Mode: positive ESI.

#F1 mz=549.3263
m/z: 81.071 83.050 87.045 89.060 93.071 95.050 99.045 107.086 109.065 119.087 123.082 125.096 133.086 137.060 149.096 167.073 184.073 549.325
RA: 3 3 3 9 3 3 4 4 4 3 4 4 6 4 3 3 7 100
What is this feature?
By mass alone: 149.096 C10H13O+, 109.065 C7H9O+, 107.086 C8H11+, 99.045 C5H7O2+, 95.050 C6H7O+, 89.060 C4H9O2+, 87.045 C4H7O2+. Commonly read as 89.060 (polyethylene glycol unit), though other structures fit. Formula: undetermined. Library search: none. Retention time: 3.6 min.

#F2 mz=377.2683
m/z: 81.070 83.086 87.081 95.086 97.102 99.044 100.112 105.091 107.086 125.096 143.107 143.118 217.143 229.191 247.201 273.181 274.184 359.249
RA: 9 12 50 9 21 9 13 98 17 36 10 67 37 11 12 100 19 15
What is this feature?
Best ion formula, uncertain: C23H37O4+. This ion alone may not settle the call. Confidence 0.72. Retention time: 3.6 min.
Assigned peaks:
- 81.070: C6H9+
- 83.086: C6H11+
- 87.081: C5H11O+
- 95.086: C7H11+
- 97.102: C7H13+
- 99.044: C5H7O2+
- 105.091: C5H13O2+
- 107.086: C8H11+
- 143.107: C8H15O2+
- 217.143: C11H21O4+ (C12H16 lost)

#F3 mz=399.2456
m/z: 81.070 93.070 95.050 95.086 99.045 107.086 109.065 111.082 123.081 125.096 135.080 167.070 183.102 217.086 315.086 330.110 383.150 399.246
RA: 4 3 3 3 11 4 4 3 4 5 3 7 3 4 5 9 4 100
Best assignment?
By mass alone: 109.065 C7H9O+, 107.086 C8H11+, 99.045 C5H7O2+, 95.086 C7H11+, 95.050 C6H7O+, 93.070 C7H9+, 81.070 C6H9+. Formula: undetermined. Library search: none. Retention time: 3.6 min.

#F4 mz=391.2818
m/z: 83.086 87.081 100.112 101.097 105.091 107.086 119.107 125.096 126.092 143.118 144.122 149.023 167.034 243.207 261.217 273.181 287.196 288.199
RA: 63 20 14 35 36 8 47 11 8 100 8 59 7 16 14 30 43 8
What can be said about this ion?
By mass alone: 143.118 C7H15N2O+, 126.092 C7H12NO+, 119.107 C6H15O2+, 107.086 C8H11+, 105.091 C5H13O2+, 101.097 C6H13O+, 100.112 C6H14N+, 87.081 C5H11O+, 83.086 C6H11+. Formula: undetermined. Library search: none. Retention time: 3.6 min.

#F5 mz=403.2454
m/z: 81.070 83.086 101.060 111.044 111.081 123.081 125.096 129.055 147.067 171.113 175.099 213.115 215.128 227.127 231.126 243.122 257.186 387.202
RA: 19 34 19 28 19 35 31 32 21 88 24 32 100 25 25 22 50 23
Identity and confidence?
By mass alone: 171.113 C8H15N2O2+, 147.067 C7H7N4+, 129.055 C6H9O3+, 111.081 C7H11O+, 111.044 C6H7O2+, 101.060 C5H9O2+, 83.086 C6H11+, 81.070 C6H9+. Formula: undetermined. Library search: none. Retention time: 3.5 min.

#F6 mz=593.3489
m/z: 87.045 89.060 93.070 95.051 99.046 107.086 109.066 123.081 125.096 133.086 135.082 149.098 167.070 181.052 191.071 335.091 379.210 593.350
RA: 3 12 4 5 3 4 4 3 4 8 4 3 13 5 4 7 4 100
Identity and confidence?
Best ion formula, uncertain: C27H54NaO12+. This ion alone may not settle the call. Retention time: 3.6 min.

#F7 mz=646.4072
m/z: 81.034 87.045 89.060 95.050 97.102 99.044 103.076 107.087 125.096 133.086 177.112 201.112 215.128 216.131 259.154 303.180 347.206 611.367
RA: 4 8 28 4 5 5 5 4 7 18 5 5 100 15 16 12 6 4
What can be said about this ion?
By mass alone: 99.044 C5H7O2+, 97.102 C7H13+, 89.060 C4H9O2+, 87.045 C4H7O2+. Commonly read as 89.060 (polyethylene glycol unit), though other structures fit. Formula: undetermined. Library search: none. Retention time: 3.5 min.

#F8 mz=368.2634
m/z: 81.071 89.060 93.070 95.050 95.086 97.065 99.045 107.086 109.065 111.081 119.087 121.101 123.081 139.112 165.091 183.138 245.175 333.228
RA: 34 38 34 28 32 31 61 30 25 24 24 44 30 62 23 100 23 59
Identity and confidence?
Best ion formula, uncertain: C17H38NO7+. This scan alone may not settle the call. Confidence 0.82. Retention time: 3.4 min.
Assigned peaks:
- 81.071: C6H9+
- 89.060: C4H9O2+
- 93.070: C7H9+
- 95.050: C6H7O+
- 95.086: C7H11+
- 97.065: C6H9O+
- 99.045: C5H7O2+
- 107.086: C8H11+
- 109.065: C7H9O+
- 111.081: C7H11O+
- 121.101: C9H13+
- 139.112: C9H15O+
- 165.091: C10H13O2+
- 183.138: C11H19O2+ (C6H19NO5 lost)
- 333.228: C17H33O6+ (H2O + NH3 lost)

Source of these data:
Source given for the study: environmental samples
MS platform: Q Exactive
Preparation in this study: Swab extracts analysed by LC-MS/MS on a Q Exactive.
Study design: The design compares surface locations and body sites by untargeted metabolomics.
Material: car surface swab
Project: MS Human habitat Group 3
Accession: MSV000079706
